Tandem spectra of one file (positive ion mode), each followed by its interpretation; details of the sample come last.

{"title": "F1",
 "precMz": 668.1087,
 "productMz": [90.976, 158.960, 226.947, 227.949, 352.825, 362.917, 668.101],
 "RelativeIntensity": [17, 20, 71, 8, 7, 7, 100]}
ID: Likely inorganic or metal-containing ion. Confidence 0.80. RT 10.2 min.

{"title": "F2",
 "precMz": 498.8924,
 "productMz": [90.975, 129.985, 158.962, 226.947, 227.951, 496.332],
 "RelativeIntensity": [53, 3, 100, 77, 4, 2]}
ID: Likely inorganic or metal-containing ion. Confidence 0.80. RT 10.6 min.

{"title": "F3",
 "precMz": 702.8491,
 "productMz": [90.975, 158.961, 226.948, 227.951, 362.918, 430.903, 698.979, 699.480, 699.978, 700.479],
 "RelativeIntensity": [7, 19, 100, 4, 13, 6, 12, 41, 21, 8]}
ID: Reads as salt cluster ion (C7H14O21P2Na9+). Confidence 0.82. RT 10.4 min.

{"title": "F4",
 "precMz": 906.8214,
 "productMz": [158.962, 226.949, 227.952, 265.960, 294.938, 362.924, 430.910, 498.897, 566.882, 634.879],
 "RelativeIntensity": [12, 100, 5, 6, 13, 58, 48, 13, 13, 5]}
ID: Reads as salt cluster ion (C13H13O26Na14+). Confidence 0.90. RT 11.9 min.

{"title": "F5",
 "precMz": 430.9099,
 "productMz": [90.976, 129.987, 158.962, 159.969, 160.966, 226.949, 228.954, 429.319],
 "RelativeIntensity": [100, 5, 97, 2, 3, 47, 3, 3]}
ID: Likely inorganic or metal-containing ion. Confidence 0.80. RT 11.6 min.

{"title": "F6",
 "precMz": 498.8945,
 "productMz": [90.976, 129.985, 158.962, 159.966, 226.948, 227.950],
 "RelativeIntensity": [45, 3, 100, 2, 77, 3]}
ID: Likely inorganic or metal-containing ion. Confidence 0.80. RT 11.1 min.

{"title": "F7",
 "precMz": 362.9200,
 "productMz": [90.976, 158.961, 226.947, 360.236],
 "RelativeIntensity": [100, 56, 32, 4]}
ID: Likely inorganic or metal-containing ion. Confidence 0.80. RT 10.9 min.

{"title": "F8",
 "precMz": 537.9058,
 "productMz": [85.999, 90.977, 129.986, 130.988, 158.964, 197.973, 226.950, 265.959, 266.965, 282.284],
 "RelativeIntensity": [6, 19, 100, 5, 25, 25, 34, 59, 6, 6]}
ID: Likely inorganic or metal-containing ion. Confidence 0.80. RT 11.8 min.

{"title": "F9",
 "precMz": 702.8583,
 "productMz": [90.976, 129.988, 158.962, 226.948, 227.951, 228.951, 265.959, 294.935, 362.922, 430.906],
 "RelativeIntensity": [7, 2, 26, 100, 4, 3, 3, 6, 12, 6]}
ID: Reads as salt cluster ion (C7H14O21P2Na9+). Confidence 0.82. RT 11.4 min.

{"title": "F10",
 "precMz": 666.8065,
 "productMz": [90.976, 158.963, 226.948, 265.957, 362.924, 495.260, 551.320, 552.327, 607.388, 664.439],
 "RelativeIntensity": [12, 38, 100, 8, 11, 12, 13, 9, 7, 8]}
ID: Likely inorganic or metal-containing ion. Confidence 0.80. RT 11.3 min.

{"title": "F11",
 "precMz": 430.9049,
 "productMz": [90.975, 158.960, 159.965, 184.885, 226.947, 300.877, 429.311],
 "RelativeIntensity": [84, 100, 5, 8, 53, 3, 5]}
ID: Likely inorganic or metal-containing ion. Confidence 0.80. RT 10.0 min.

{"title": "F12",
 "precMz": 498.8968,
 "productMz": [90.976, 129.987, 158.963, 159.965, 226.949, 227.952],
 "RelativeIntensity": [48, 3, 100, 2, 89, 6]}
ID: Reads as salt cluster ion (C7H3O10F6Na6+). Confidence 0.96. RT 11.6 min.

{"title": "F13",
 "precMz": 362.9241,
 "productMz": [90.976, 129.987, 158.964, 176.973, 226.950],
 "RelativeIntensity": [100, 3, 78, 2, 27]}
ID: Likely inorganic or metal-containing ion. Confidence 0.80. RT 12.0 min.

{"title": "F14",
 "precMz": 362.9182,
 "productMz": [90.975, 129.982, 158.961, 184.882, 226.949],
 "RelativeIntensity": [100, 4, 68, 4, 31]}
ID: Likely inorganic or metal-containing ion. Confidence 0.80. RT 10.4 min.

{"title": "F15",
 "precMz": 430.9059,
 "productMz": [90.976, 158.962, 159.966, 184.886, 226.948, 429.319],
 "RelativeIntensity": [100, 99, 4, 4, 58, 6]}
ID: Likely inorganic or metal-containing ion. Confidence 0.80. RT 10.6 min.

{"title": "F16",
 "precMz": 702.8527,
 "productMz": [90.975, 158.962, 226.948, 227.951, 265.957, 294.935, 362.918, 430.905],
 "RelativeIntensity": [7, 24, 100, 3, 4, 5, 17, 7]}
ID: Reads as salt cluster ion (C7H14O21P2Na9+). Confidence 0.82. RT 10.9 min.

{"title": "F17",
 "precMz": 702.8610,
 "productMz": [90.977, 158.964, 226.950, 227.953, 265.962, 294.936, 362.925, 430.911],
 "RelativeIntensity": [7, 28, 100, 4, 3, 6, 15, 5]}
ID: Reads as salt cluster ion (C7H14O21P2Na9+). This scan alone may not settle the call. Confidence 0.80. RT 11.9 min.

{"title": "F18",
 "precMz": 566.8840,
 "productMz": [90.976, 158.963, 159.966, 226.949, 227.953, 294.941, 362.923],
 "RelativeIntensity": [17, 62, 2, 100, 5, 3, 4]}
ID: Likely inorganic or metal-containing ion. Confidence 0.80. RT 11.7 min.

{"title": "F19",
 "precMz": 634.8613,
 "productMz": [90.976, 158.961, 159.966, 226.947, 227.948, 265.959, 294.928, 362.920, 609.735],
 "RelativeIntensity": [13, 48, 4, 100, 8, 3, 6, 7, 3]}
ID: Likely inorganic or metal-containing ion. Confidence 0.80. RT 10.3 min.

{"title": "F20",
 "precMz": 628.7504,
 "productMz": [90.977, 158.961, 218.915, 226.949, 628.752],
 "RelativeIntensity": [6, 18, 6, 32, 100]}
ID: Likely inorganic or metal-containing ion. Confidence 0.80. RT 10.7 min.

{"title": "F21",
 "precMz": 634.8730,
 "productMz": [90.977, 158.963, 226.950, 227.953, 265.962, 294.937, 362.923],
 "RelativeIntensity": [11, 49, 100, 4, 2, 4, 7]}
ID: Likely inorganic or metal-containing ion. Confidence 0.80. RT 11.9 min.

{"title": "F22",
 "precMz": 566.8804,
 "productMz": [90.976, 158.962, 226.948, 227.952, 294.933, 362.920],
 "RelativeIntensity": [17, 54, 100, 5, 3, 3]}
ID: Likely inorganic or metal-containing ion. Confidence 0.80. RT 11.2 min.

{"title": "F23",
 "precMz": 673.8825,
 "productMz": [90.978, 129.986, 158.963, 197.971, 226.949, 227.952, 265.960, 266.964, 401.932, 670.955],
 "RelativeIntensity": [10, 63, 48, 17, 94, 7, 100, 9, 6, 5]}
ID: Likely inorganic or metal-containing ion. Confidence 0.80. RT 11.8 min.

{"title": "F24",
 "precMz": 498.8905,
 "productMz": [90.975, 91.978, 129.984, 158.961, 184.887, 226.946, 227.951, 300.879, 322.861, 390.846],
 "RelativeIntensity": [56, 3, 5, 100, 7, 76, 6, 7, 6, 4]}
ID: Likely inorganic or metal-containing ion. Confidence 0.80. RT 10.1 min.

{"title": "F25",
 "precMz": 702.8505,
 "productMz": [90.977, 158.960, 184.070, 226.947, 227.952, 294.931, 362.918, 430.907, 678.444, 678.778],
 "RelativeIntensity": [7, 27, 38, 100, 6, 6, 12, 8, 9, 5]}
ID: Reads as salt cluster ion (C7H14O21P2Na9+). Confidence 0.82. RT 9.9 min.

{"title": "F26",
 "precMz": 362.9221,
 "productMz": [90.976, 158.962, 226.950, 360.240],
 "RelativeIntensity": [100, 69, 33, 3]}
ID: Likely inorganic or metal-containing ion. Confidence 0.80. RT 11.5 min.

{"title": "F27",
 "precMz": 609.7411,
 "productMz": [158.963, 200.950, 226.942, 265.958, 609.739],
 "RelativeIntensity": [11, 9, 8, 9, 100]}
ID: Likely inorganic or metal-containing ion. This scan alone may not settle the call. Confidence 0.78. RT 10.5 min.

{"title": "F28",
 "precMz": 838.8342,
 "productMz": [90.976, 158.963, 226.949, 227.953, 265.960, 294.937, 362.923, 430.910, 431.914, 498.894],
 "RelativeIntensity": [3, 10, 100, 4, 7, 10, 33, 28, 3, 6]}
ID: Reads as salt cluster ion (C9H8O17F12P2Na7+). Confidence 0.76. RT 11.6 min.

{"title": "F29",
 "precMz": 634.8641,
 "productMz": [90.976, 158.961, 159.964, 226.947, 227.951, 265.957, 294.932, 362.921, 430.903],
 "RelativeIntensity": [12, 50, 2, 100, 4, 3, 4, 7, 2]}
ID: Likely inorganic or metal-containing ion. Confidence 0.80. RT 10.9 min.

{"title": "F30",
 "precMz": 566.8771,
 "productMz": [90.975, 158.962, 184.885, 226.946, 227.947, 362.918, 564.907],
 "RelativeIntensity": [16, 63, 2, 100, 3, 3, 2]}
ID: Likely inorganic or metal-containing ion. Confidence 0.80. RT 10.2 min.

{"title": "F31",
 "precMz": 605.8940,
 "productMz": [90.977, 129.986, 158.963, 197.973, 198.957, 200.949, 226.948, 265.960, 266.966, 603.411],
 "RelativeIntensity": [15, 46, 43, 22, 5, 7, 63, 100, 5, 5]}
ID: Likely inorganic or metal-containing ion. Confidence 0.80. RT 11.5 min.

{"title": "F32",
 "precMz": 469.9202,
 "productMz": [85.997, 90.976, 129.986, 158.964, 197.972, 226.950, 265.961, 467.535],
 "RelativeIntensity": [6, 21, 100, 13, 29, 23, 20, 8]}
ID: Likely inorganic or metal-containing ion. Confidence 0.80. RT 11.5 min.

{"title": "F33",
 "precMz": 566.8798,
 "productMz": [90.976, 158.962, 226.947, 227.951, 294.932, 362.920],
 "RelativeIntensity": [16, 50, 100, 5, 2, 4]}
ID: Likely inorganic or metal-containing ion. Confidence 0.80. RT 10.7 min.

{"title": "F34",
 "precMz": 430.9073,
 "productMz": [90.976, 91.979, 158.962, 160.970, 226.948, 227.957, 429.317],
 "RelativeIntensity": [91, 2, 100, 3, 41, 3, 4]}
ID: Likely inorganic or metal-containing ion. Confidence 0.80. RT 11.1 min.

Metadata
Organism: Mus musculus
Acquired on: impact
Study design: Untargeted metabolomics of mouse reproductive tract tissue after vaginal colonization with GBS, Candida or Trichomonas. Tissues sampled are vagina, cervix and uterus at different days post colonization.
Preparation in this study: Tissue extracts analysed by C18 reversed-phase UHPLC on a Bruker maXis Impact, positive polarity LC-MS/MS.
Treatment: GBS colonization
Method: C18 RP-UHPLC positive maXis Impact
Material: cervix
